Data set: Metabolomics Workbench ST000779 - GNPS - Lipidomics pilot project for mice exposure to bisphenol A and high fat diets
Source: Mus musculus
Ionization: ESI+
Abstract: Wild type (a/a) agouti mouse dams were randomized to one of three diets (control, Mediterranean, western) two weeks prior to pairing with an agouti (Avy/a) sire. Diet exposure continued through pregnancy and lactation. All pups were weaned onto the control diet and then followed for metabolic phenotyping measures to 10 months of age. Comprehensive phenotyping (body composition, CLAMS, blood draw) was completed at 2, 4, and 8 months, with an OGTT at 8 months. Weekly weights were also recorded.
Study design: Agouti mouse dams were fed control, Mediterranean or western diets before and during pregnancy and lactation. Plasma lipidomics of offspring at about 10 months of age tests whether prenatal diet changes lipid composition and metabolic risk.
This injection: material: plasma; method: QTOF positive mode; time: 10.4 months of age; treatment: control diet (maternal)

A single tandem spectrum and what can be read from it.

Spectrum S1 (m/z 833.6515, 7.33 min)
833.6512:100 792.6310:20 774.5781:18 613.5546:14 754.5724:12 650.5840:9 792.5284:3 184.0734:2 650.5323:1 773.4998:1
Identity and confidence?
Probably SM 42:3;O2, C47H91N2O6P, as [M+Na]+. A better scan would help confirm this. Estimated probability 0.76.
Fragment ions: 833.6512: C47H91N2NaO6P+ precursor; 792.6310: C47H87NO6P+ loss of H4NNa; 774.5781: C44H82NNaO6P+ loss of C3H9N
